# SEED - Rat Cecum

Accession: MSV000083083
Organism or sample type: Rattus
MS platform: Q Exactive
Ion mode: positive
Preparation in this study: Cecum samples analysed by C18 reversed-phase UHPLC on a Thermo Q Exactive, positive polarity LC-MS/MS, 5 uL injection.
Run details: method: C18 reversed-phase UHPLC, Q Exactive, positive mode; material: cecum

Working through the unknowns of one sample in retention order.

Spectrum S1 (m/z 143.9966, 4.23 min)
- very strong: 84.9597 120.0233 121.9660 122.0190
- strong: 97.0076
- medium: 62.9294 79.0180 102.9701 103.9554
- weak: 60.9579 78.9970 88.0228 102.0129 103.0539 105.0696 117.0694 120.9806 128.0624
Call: Likely inorganic or metal-containing ion. A better scan would help confirm this.

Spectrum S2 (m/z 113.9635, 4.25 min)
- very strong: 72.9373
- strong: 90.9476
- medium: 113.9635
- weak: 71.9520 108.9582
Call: Likely inorganic or metal-containing ion.

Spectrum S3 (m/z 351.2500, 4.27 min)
- very strong: 135.1168 [C10H15+] 289.2157 [C19H29O2+] 315.2321 [C21H31O2+] 333.2420 [C21H33O3+]
- strong: 93.0697 [C7H9+] 95.0854 [C7H11+] 107.0852 [C8H11+] 109.1011 [C8H13+] 121.1011 [C9H13+] 123.1166 [C9H15+] 149.1323 [C11H17+] 175.1477 [C13H19+] 229.1950 [C17H25+] 247.2072 255.2102 [C19H27+] 273.2208 [C19H29O+] 351.2534 [precursor]
- medium: 271.2046 [C19H27O+]
Call: Ion formula probably C21H35O4+.

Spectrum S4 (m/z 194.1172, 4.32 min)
- very strong: 135.0438 [C8H7O2+] 194.1172 [precursor]
- strong: 58.0655 [C3H8N+] 71.9520
- medium: 111.9684 112.9785 129.9787 130.9889
- weak: 107.0489 112.9665 135.1172 136.0467 176.1055
Call: Likely formula C11H16NO2 ([M]+, ion C11H16NO2+).
Possible structures for C11H16NO2 [M]+ (probability): (4-carboxyphenyl)methyl-trimethylazanium, C[N+](C)(C)Cc1ccc(C(=O)O)cc1: 48%; (3-carboxyphenyl)methyl-trimethylazanium, C[N+](C)(C)Cc1cccc(C(=O)O)c1: 3%; not listed: 49%

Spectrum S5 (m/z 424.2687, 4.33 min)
- very strong: 96.0442 [C5H6NO+] 424.2686 [precursor]
- strong: 84.0808 [C5H10N+]
- medium: 81.0705 [C6H9+] 116.8979 119.0858 [C9H11+]
- weak: 65.9851 129.1559
Call: Ion formula probably C23H38NO6+.

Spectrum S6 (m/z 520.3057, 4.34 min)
- very strong: 520.3064 [precursor]
- strong: 456.3072 [C26H43NNaO4+]
- medium: 480.1288 483.2483
- weak: 50.9513 53.8949 101.9235
Call: Ion formula probably C27H47NNaO5S+. A better scan would help confirm this.

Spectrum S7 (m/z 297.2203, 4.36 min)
- very strong: 297.2204 [precursor]
- strong: 232.9290
- medium: 81.0700 [C6H9+] 85.0649 [C5H9O+] 95.0855 [C7H11+] 145.1004 [C11H13+] 157.1008 [C12H13+] 159.1168 [C12H15+] 161.1322 [C12H17+] 173.0962 [C12H13O+] 197.1329 [C15H17+] 239.1796 [C18H23+] 250.9380 279.2090
- weak: 105.0697 [C8H9+] 173.1322 [C13H17+] 183.1157 [C14H15+] 187.1481 [C14H19+]
Call: Ion formula probably C21H29O+.
Possible structures (probability): 16-Dehydropregnenolone, CC(=O)C1=CCC2C3CC=C4CC(O)CCC4(C)C3CCC12C as [M+H-H2O]+: 21%; CC(=O)C1=CCC2C3=CC=C4CCCCC4(C)C3CCC12C as [M+H]+: 7%; CC(=O)C1=CCC2C3CCC4=CCCCC4(C)C3=CCC12C as [M+H]+: 7%; C=C1C=C(C)C2(C)C(=C1)CCC1C3CCC(=O)C3(C)CCC12 as [M+H]+: 3%; not listed: 62%

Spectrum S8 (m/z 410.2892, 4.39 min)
- very strong: 96.0442 [C5H6NO+] 410.2900 [precursor]
- weak: 109.1013 [C8H13+] 147.1166 [C11H15+] 364.2603
Call: Ion formula probably C23H40NO5+.

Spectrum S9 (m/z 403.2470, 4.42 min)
- very strong: 403.2468 [precursor]
- strong: 277.1425 [C16H21O4+]
- medium: 108.8942 111.0807 [C7H11O+] 114.0919 236.1566 [C18H20+•] 251.9796 310.8758 385.2386
Call: Ion formula probably C24H35O5+.

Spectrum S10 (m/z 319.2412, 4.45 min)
- very strong: 319.2415 [precursor]
- medium: 95.0852 [C7H11+] 107.0850 [C8H11+] 121.1009 [C9H13+] 159.1167 [C12H15+] 173.1325 [C13H17+] 185.1325 [C14H17+] 209.1322 [C16H17+] 211.1481 [C16H19+] 223.1474 [C17H19+] 237.1642 [C18H21+] 249.1636 [C19H21+] 263.1789 [C20H23+]
- weak: 81.0700 [C6H9+] 93.0699 [C7H9+] 155.0854 [C12H11+] 157.1009 [C12H13+] 197.1321 [C15H17+]
Call: Ion formula probably C24H31+.

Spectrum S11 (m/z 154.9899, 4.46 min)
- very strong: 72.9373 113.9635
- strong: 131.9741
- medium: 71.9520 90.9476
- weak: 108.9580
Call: Likely inorganic or metal-containing ion.

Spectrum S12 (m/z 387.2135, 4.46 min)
- very strong: 387.2130 [precursor]
- medium: 351.2302 369.2034 [C21H30NaO4+]
- weak: 64.9619 104.9980 107.0852 [C8H11+] 157.1012 [C12H13+] 241.8286 287.2008 [C19H27O2+] 333.2203 369.2440 370.2087
Call: Likely formula C21H32O5 ([M+Na]+, ion C21H32NaO5+).
Possible structures for C21H32O5 [M+Na]+ (probability): 5beta-dihydrocortisol, CC12CCC(=O)CC1CCC1C2C(O)CC2(C)C1CCC2(O)C(=O)CO: 14%; CCOCC(C)(C)C(O)C=CC1C=CC(=O)C1CC=CCCCC(=O)O: 4%; not listed: 82%

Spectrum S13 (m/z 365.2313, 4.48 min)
- very strong: 303.1942 [C19H27O3+] 365.2298 [precursor]
- medium: 243.1724 283.2046 [C20H27O+] 347.2210 [C21H31O4+]
- weak: 53.9750 56.0556 79.0158 183.1164 [C14H15+] 257.0823
Call: Ion formula probably C21H33O5+. A better scan would help confirm this.
Possible structures for C21H32O5 [M+H]+ (probability): CC(O)C1CCC2(O)C3=CC(=O)C4CC(O)C(O)CC4(C)C3CCC12C: 27%; CC1(CCC2(C)C3=CCCC(C)(C=O)C3CCC23OCCO3)OCCO1: 6%; CC1(C2CCC3(C)C(CCC34OCCO4)C2CO)CC2CCC1C(=O)O2: 3%; not listed: 64%

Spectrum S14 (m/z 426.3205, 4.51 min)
- very strong: 355.2627 [C24H35O2+]
- strong: 159.1168 [C12H15+] 337.2516 [C24H33O+] 373.2733 [C24H37O3+]
- medium: 95.0855 [C7H11+] 107.0856 [C8H11+] 109.1010 [C8H13+] 121.1012 [C9H13+] 133.1010 [C10H13+] 135.1167 [C10H15+] 145.1009 [C11H13+] 147.1168 [C11H15+] 161.1324 [C12H17+] 173.1323 [C13H17+] 175.1476 [C13H19+] 213.1636 [C16H21+] 319.2420 356.2667
Call: Likely Muricholic acid, CC(CCC(=O)O)C1CCC2C3C(O)C(O)C4CC(O)CCC4(C)C3CCC12C (C24H40O5, [M+NH4]+). Likely class: Steroids and steroid derivatives.
Possible structures for C24H40O5 [M+NH4]+ (probability): Muricholic acid, CC(CCC(=O)O)C1CCC2C3C(O)C(O)C4CC(O)CCC4(C)C3CCC12C: 73%; CC(CCC(=O)O)C1CCC2C3C(O)CC4CC(O)CCC4(C)C3C(O)CC12C: 5%; not listed: 22%

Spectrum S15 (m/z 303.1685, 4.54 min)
- very strong: 243.1487 [C15H19N2O+] 303.1691 [precursor]
- medium: 124.0754 [C7H10NO+] 166.0862 [C9H12NO2+] 180.1017 [C10H14NO2+] 244.1521
- weak: 148.0755 [C9H10NO+] 228.1254 230.1405
Call: Tentatively CCC1=C(C)C(=O)NC1=Cc1[nH]c(C)c(CCC(=O)O)c1C or a related isomer (C17H22N2O3, [M+H]+). Likely class: Tetrapyrroles and derivatives.
Possible structures for C17H22N2O3 [M+H]+ (probability): CCC1=C(C)C(=O)NC1=Cc1[nH]c(C)c(CCC(=O)O)c1C: 29%; CCC1=C(CC)C(=Cc2[nH]cc(CCC(=O)O)c2C)NC1=O: 5%; CCC1=C(C)C(=O)NC1=Cc1cc(C)c(CCCC(=O)O)[nH]1: 4%; not listed: 62%
